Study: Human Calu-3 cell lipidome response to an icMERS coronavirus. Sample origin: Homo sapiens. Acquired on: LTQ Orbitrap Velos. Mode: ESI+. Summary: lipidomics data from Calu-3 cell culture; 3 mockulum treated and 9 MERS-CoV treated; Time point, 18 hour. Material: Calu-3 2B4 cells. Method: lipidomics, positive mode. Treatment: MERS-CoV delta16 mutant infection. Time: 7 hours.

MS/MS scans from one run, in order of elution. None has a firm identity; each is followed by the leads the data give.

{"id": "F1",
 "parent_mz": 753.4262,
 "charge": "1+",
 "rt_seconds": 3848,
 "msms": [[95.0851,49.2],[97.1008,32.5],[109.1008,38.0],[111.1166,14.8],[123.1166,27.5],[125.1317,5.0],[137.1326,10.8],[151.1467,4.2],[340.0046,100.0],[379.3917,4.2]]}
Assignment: By mass alone: 137.1326 C10H17+, 125.1317 C9H17+, 123.1166 C9H15+, 111.1166 C8H15+, 109.1008 C8H13+, 97.1008 C7H13+, 95.0851 C7H11+.

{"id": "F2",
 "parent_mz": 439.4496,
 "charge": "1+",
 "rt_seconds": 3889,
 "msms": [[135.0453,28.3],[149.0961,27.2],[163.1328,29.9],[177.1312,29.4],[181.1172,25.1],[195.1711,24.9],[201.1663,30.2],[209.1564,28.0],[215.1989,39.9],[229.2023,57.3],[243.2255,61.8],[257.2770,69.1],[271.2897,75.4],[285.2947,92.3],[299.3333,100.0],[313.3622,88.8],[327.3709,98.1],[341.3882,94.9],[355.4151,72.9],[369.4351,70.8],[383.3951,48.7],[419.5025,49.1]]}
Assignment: Composition C29H59O2+; not identified further. A better scan would help confirm this. Much of the strong signal is not assigned to this ion.

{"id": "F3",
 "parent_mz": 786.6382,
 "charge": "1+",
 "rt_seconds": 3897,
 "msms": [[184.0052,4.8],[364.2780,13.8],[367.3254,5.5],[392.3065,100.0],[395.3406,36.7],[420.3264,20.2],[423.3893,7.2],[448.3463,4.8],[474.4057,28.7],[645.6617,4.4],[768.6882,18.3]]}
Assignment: A weak lead: PE O-40:2, C45H88NO7P, [M+H]+. A better scan would help confirm this. (p = 0.51).
Fragment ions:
420.3264: C29H42NO+
474.4057: C27H57NO3P+

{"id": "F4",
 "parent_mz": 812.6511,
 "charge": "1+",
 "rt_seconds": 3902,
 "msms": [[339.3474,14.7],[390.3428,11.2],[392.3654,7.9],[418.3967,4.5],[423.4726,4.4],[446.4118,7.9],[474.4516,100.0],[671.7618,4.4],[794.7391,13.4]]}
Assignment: C47H91NO7P+; most likely C47H90NO7P as [M+H]+. No structure assigned. Class: Glycerophospholipids. A better scan would help confirm this. (p = 0.92).
Fragment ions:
474.4516: C28H60NO4+

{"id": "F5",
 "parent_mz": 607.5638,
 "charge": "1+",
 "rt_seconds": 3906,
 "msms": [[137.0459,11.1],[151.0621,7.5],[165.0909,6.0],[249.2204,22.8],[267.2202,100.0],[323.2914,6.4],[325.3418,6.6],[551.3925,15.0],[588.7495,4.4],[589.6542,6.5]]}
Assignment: Composition C39H75O4+; not identified further. A better scan would help confirm this.

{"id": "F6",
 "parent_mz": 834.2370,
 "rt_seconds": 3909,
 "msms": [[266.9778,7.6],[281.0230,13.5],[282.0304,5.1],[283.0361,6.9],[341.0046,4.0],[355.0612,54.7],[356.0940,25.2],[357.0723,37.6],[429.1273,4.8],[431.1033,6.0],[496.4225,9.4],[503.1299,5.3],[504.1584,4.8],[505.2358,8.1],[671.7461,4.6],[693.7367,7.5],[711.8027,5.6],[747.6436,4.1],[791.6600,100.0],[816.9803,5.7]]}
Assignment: Reads as siloxane background ion. A better scan would help confirm this. (p = 0.93)

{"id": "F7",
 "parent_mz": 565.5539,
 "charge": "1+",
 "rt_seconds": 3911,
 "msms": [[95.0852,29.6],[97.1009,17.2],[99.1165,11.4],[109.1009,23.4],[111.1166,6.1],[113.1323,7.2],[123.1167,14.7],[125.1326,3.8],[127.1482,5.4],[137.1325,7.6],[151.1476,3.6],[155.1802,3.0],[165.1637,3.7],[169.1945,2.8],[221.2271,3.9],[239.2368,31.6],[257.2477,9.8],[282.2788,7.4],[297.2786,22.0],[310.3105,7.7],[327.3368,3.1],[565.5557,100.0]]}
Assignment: Tentative formulas, best first: C37H73O3+ (score 0.84, explains 86%). The first would be C37H72O3 as [M+H]+. Assuming C37H73O3+: peaks explained: 297.2786 C19H37O2+, 257.2477 C16H33O2+, 239.2368 C16H31O+, 221.2271 C16H29+, 169.1945 C12H25+, 165.1637 C12H21+, 155.1802 C11H23+, 151.1476 C11H19+, 137.1325 C10H17+, 127.1482 C9H19+, 125.1326 C9H17+, 123.1167 C9H15+, 113.1323 C8H17+, 111.1166 C8H15+, 109.1009 C8H13+, 99.1165 C7H15+, 97.1009 C7H13+, 95.0852 C7H11+.

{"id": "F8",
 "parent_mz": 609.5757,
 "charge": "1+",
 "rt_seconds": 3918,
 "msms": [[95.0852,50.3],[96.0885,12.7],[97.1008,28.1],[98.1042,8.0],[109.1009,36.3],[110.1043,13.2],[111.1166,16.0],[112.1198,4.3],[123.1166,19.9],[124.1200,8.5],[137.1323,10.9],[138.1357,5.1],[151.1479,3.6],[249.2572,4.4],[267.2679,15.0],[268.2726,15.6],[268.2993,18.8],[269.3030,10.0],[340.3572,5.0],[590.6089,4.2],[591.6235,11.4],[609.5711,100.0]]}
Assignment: Reads as inorganic or metal-containing ion. A better scan would help confirm this. (p = 0.60)

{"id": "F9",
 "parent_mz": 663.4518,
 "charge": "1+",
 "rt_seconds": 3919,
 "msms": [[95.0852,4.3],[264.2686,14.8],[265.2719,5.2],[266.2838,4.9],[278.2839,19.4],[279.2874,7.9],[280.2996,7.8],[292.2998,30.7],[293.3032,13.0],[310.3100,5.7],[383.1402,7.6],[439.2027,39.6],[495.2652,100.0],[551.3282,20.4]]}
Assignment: Tentatively Tris(2,4-di-tert-butylphenyl)phosphate, CC(C)(C)c1ccc(OP(=O)(Oc2ccc(C(C)(C)C)cc2C(C)(C)C)Oc2ccc(C(C)(C)C)cc2C(C)(C)C)c(C(C)(C)C)c1 or a related isomer (C42H63O4P, [M+H]+). Class: Organic phosphoric acids and derivatives. (p = 0.58).
Fragment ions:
95.0852: C7H11+
383.1402: C22H24O4P+
439.2027: C26H32O4P+
495.2652: C30H40O4P+ loss of C12H24
551.3282: C34H48O4P+ loss of C8H16
Ranked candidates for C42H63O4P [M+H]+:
Tris(2,4-di-tert-butylphenyl)phosphate, CC(C)(C)c1ccc(OP(=O)(Oc2ccc(C(C)(C)C)cc2C(C)(C)C)Oc2ccc(C(C)(C)C)cc2C(C)(C)C)c(C(C)(C)C)c1 (0.34)
tris(2,5-ditert-butylphenyl) phosphate, CC(C)(C)c1ccc(C(C)(C)C)c(OP(=O)(Oc2cc(C(C)(C)C)ccc2C(C)(C)C)Oc2cc(C(C)(C)C)ccc2C(C)(C)C)c1 (0.05)
other (0.61)

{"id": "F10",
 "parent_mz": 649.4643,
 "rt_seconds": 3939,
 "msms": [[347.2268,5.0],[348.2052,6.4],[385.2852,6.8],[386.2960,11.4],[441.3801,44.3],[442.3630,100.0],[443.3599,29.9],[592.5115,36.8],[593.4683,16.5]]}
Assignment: Best ion formula, uncertain: C42H64O3P+. What was isolated is the M+2 isotope of that ion.

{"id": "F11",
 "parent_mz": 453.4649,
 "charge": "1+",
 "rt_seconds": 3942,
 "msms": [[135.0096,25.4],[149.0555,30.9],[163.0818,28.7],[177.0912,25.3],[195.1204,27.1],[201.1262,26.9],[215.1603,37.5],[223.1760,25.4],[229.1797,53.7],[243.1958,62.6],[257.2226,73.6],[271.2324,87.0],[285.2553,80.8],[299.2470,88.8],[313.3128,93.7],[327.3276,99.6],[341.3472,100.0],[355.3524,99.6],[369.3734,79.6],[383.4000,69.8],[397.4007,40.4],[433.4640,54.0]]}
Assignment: Best ion formula, uncertain: C30H61O2+. A better scan would help confirm this. Much of the strong signal is not assigned to this ion.

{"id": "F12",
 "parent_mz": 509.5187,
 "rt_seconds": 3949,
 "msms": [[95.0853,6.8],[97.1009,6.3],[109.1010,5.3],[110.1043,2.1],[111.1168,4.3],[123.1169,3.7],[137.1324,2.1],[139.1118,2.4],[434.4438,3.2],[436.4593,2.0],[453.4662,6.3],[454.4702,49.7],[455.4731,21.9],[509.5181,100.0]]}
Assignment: By mass alone: 123.1169 C9H15+, 111.1168 C8H15+, 109.1010 C8H13+, 97.1009 C7H13+, 95.0853 C7H11+.

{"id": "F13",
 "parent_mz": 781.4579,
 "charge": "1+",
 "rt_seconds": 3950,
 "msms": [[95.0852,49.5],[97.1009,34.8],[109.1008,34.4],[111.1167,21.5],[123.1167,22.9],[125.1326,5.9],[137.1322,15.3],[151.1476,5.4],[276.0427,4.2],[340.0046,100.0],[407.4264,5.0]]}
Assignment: By mass alone: 151.1476 C11H19+, 137.1322 C10H17+, 125.1326 C9H17+, 123.1167 C9H15+, 111.1167 C8H15+, 109.1008 C8H13+, 97.1009 C7H13+, 95.0852 C7H11+.

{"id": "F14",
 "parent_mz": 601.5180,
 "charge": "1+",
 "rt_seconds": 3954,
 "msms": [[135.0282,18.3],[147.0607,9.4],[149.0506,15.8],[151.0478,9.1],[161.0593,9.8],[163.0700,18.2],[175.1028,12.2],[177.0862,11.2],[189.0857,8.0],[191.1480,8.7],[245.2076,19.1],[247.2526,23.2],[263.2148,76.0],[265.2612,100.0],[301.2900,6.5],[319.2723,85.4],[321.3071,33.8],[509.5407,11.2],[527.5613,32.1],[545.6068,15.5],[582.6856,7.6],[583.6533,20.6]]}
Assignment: Best ion formula, uncertain: C39H69O4+. A better scan would help confirm this. Much of the strong signal is not assigned to this ion.

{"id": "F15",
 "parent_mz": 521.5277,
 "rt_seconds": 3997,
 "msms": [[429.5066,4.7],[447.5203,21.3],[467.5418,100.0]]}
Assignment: Best ion formula, uncertain: C35H69O2+. This ion alone may not settle the call. Much of the strong signal is not assigned to this ion.

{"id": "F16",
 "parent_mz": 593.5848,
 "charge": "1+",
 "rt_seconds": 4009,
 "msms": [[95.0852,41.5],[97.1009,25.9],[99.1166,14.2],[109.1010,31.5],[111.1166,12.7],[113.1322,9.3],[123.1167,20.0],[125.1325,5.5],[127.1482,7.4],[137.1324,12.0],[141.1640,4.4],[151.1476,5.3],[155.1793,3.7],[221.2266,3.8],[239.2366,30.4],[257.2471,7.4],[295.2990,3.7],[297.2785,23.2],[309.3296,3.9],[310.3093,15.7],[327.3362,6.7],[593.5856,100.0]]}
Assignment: Best ion formula, uncertain: C39H77O3+. A better scan would help confirm this. (p = 0.70).
Fragment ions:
95.0852: C7H11+
97.1009: C7H13+
99.1166: C7H15+
109.1010: C8H13+
111.1166: C8H15+
113.1322: C8H17+
123.1167: C9H15+
125.1325: C9H17+
127.1482: C9H19+
137.1324: C10H17+
141.1640: C10H21+
151.1476: C11H19+
155.1793: C11H23+
221.2266: C16H29+
239.2366: C16H31O+
257.2471: C16H33O2+
295.2990: C20H39O+
297.2785: C19H37O2+
593.5856: C39H77O3+ precursor

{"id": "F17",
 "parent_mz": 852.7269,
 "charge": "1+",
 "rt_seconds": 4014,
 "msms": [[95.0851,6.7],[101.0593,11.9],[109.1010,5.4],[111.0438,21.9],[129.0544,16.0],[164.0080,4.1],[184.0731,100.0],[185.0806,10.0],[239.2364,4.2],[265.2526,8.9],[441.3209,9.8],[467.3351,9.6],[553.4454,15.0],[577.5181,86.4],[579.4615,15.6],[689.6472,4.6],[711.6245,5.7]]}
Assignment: By mass alone: 129.0544 C6H9O3+, 111.0438 C6H7O2+, 109.1010 C8H13+, 101.0593 C5H9O2+, 95.0851 C7H11+.

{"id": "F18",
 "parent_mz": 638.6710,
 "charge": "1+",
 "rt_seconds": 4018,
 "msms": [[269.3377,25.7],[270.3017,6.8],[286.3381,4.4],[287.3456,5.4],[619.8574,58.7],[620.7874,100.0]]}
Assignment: Composition C42H86NO2+; not identified further. What was isolated is the M+2 isotope of that ion.

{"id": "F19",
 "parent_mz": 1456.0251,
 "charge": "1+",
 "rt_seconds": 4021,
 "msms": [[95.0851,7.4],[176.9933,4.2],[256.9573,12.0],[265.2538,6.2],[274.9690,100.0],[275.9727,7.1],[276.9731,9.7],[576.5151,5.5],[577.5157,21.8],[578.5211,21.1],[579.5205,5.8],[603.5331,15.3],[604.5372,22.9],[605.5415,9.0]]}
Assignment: Best ion formula, uncertain: C81H149O17P2+. This ion alone may not settle the call.

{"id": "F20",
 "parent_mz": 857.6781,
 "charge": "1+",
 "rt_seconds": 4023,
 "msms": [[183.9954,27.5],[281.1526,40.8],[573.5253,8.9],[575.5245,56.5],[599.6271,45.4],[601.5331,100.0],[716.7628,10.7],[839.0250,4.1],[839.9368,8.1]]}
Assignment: Composition C51H94NaO8+; not identified further. A better scan would help confirm this.

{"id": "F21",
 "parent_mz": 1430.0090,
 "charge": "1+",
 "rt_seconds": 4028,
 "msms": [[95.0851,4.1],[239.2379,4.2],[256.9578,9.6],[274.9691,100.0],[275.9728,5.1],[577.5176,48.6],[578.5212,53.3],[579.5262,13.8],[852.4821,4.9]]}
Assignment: Best ion formula, uncertain: C79H147O17P2+. This ion alone may not settle the call. Much of the strong signal is not assigned to this ion.

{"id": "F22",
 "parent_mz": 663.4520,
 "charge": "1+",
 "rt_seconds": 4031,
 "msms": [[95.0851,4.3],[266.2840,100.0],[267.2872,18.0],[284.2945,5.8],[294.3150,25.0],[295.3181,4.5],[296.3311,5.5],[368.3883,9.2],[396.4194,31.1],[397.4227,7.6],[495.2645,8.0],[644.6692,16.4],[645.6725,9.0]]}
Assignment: Composition C42H64O4P+; not identified further. A better scan would help confirm this. Much of the strong signal is not assigned to this ion.
